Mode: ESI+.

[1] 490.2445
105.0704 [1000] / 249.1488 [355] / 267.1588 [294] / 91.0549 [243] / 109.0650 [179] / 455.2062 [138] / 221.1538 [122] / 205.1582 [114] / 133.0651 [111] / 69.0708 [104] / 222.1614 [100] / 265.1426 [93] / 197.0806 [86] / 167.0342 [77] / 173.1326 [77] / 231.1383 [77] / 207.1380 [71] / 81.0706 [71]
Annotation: Fragments with one fitting formula: 173.1326 C13H17+, 109.0650 C7H9O+, 105.0704 C8H9+, 91.0549 C7H7+, 69.0708 C5H9+. Elutes at 4.4 min.

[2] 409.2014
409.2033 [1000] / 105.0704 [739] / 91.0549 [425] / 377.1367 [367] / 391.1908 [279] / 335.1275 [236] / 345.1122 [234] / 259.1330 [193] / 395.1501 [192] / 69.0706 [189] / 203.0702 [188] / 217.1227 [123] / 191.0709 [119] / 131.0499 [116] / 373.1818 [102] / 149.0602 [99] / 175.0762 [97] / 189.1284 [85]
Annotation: Mass differences fit 2 H2O to 373.1818. Fragment formulas: 105.0704 C8H9+, 91.0549 C7H7+. C25H29O5+; most likely C25H28O5 as [M+H]+. No structure assigned. Elutes at 4.4 min.

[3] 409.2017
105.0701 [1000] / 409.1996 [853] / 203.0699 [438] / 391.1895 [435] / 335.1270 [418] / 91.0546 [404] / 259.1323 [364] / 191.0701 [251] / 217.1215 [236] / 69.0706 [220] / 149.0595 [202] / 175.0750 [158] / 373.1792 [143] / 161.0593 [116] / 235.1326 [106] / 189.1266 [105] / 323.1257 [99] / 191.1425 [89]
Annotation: Fragments with one fitting formula: 105.0701 C8H9+, 91.0546 C7H7+, 69.0706 C5H9+. Elutes at 4.2 min.

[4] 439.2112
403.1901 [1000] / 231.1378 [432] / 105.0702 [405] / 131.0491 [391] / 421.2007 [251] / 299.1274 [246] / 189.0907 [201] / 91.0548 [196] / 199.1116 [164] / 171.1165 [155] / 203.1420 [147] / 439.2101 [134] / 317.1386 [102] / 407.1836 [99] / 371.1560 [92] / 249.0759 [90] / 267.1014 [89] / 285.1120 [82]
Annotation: Best ion formula, uncertain: C26H31O6+. Elutes at 4.2 min.

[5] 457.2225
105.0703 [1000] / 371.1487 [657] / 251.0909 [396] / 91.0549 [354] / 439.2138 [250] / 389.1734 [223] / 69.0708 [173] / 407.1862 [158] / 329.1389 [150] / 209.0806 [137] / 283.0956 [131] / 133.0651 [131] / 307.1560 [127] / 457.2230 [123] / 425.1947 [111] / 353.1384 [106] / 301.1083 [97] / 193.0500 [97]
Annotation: Mass differences fit H2O to 439.2138. Peaks explained: 439.2138 C26H31O6+, 105.0703 C8H9+, 91.0549 C7H7+. Best ion formula, uncertain: C26H33O7+. Elutes at 4.2 min.

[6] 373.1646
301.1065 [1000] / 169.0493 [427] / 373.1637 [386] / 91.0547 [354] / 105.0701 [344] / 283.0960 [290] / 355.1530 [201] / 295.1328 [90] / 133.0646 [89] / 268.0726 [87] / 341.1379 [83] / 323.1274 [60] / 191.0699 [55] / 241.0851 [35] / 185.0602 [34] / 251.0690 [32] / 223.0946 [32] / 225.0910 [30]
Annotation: Best ion formula, uncertain: C21H25O6+. This spectrum alone may not be enough to confirm it. Elutes at 4.4 min.

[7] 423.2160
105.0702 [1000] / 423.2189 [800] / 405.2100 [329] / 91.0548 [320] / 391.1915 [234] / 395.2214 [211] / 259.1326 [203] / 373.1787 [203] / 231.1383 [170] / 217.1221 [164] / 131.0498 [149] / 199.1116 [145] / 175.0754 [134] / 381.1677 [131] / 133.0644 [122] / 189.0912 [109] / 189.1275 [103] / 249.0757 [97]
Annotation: Mass differences fit CH4O to 391.1915. Best ion formula, uncertain: C26H31O5+. Elutes at 4.4 min.

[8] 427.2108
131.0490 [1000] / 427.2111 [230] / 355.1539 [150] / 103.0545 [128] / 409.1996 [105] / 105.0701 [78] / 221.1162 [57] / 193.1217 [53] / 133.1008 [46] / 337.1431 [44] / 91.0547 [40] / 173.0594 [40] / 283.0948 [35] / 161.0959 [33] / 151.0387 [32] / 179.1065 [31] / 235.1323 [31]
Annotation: Best ion formula, uncertain: C25H31O6+. Elutes at 4.3 min.

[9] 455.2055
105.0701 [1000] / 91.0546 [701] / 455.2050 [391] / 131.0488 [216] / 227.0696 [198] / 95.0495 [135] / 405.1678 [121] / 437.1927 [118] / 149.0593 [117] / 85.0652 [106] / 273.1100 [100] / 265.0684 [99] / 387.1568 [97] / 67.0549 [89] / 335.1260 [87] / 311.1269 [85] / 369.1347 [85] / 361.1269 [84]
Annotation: Ion formula C26H31O7+; adduct and structure open. This scan alone may not settle the call. Elutes at 4.2 min.

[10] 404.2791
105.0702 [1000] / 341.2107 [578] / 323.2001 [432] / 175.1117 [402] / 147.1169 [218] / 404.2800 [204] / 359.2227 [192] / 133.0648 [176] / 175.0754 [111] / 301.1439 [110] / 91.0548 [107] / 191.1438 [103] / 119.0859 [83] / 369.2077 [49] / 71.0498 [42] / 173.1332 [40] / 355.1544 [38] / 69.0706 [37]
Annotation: Mass differences fit C2H7N to 359.2227. Fragments: 359.2227 C22H31O4+, 175.1117 C12H15O+, 147.1169 C11H15+, 105.0702 C8H9+. Best ion formula, uncertain: C24H38NO4+. Elutes at 4.2 min.

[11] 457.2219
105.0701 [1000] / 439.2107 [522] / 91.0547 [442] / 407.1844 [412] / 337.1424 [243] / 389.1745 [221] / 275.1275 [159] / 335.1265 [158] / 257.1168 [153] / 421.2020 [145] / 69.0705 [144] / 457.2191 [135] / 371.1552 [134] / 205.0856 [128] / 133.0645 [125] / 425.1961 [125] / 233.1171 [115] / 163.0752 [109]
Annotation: Mass differences fit 2 H2O to 421.2020. Best ion formula, uncertain: C26H33O7+. This scan alone may not settle the call. Elutes at 4.4 min.

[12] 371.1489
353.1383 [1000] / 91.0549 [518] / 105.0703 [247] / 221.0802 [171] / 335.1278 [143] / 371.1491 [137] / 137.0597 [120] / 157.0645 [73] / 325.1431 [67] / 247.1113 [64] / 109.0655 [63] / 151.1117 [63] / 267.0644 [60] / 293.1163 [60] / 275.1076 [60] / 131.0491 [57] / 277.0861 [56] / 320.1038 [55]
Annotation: Peaks explained: 353.1383 C21H21O5+, 335.1278 C21H19O4+, 157.0645 C11H9O+, 137.0597 C8H9O2+, 105.0703 C8H9+, 91.0549 C7H7+. C21H23O6+; most likely C21H22O6 as [M+H]+. No structure assigned. Elutes at 4.4 min.

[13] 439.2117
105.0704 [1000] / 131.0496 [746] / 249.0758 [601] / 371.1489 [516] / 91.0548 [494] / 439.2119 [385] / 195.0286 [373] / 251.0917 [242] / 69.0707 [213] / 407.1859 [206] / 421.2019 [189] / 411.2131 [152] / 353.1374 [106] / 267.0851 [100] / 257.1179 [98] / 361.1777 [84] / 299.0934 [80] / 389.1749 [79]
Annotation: Mass differences fit H2O to 421.2019, CH4O to 407.1859. Assigned ions: 131.0496 C9H7O+, 105.0704 C8H9+. C26H31O6+; most likely C26H30O6 as [M+H]+. No structure assigned. Elutes at 4.3 min.

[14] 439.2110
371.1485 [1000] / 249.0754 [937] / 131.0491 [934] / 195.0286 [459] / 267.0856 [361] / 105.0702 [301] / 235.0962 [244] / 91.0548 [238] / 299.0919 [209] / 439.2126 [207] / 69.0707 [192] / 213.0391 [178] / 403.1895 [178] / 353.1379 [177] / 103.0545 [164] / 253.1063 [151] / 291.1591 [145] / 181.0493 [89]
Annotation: Ion formula C26H31O6+; adduct and structure open. This scan alone may not settle the call. Elutes at 4.3 min.

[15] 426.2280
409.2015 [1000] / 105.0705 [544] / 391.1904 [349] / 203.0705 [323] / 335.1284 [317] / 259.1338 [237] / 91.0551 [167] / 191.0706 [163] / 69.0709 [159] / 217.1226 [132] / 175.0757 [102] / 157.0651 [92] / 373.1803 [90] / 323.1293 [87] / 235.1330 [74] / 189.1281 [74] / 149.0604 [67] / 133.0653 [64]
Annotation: C25H32NO5+; most likely C25H28O5 as [M+NH4]+. No structure assigned. Elutes at 4.2 min.

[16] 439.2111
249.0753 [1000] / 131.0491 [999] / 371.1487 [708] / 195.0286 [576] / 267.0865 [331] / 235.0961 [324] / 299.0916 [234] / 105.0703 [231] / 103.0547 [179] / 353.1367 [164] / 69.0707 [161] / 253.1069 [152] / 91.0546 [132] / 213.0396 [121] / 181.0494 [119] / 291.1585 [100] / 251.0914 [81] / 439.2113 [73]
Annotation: Fragment formulas: 299.0916 C17H15O5+, 267.0865 C13H15O6+, 195.0286 C9H7O5+, 131.0491 C9H7O+, 105.0703 C8H9+, 103.0547 C8H7+. C26H31O6+; most likely C26H30O6 as [M+H]+. No structure assigned. Elutes at 4.2 min.

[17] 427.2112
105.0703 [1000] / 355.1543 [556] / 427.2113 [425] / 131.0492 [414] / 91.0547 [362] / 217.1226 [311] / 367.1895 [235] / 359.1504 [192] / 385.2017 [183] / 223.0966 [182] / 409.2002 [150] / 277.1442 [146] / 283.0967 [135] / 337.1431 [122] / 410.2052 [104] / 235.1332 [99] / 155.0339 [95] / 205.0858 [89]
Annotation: Mass differences fit C2H2O to 385.2017, C5H8 to 359.1504. Best ion formula, uncertain: C25H31O6+. Elutes at 4.3 min.

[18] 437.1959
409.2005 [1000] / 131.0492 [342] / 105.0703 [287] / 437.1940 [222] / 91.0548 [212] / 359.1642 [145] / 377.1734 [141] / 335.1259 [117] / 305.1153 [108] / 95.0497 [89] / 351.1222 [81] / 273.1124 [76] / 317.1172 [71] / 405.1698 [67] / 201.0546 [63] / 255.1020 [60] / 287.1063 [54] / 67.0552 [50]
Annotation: Best ion formula, uncertain: C26H29O6+. This scan alone may not settle the call. Elutes at 4.3 min.

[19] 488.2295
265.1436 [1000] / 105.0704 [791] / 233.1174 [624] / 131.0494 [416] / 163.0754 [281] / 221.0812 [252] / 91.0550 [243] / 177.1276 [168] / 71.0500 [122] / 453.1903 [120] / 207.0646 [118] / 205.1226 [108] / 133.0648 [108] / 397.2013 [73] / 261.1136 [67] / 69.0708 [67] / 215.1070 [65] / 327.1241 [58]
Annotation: Fragments with one fitting formula: 105.0704 C8H9+, 91.0550 C7H7+, 71.0500 C4H7O+, 69.0708 C5H9+. Formula candidates: C26H34NO8+ (92% of fragment height). Elutes at 4.3 min.

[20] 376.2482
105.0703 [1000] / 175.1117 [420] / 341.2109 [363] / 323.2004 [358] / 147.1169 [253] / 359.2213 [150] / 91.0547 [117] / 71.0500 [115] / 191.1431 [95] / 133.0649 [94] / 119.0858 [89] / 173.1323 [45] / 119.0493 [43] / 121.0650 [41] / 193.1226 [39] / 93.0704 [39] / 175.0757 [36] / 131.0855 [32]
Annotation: C22H34NO4+; most likely C22H30O4 as [M+NH4]+. No structure assigned. Elutes at 4.2 min.

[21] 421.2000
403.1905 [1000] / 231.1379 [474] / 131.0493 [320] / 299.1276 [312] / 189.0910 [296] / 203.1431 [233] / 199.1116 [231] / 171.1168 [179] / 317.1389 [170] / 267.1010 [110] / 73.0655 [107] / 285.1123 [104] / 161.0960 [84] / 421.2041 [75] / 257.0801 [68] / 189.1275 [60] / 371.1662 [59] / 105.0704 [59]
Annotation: Mass differences fit H2O to 403.1905. Best ion formula, uncertain: C26H29O5+. This ion alone may not settle the call. Elutes at 4.2 min.

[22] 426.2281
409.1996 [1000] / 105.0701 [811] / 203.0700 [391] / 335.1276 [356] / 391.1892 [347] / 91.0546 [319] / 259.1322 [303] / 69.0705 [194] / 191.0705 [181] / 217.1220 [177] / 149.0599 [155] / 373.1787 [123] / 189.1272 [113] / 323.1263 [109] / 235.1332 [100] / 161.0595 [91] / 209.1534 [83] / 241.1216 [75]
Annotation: Best ion formula, uncertain: C25H32NO5+. This ion alone may not settle the call. Elutes at 4.2 min.

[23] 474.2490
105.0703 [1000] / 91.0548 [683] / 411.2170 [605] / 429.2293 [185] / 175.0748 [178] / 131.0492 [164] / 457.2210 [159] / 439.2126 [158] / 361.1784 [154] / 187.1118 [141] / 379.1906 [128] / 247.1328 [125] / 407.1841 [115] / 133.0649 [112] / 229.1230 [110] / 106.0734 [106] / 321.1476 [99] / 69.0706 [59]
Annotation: Mass differences fit H2O + NH3 to 439.2126, CH3NO to 429.2293. Best ion formula, uncertain: C26H36NO7+. This ion alone may not settle the call. Elutes at 4.3 min.

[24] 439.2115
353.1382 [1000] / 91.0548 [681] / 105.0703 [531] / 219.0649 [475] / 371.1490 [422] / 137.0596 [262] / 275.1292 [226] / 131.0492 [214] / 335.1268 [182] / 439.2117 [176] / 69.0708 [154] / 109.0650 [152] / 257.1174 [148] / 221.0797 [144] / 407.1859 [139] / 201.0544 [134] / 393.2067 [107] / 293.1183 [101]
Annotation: Mass differences fit CH4O to 407.1859, CH2O2 to 393.2067. C26H31O6+; most likely C26H30O6 as [M+H]+. No structure assigned. Elutes at 4.4 min.

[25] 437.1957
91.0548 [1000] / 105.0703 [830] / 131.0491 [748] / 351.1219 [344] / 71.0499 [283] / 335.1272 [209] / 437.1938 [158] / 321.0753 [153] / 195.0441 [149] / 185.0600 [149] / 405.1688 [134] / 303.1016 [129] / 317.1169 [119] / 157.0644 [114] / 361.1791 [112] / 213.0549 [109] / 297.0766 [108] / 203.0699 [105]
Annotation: Best ion formula, uncertain: C26H29O6+. Elutes at 4.2 min.

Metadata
Organism: Secamone ligustrifolia
Acquired on: Q Exactive
Preparation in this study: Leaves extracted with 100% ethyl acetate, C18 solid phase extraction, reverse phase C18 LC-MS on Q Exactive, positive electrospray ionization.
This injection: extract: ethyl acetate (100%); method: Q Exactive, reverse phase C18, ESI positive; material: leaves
Dataset: sdiv ecometabolomics toydataset
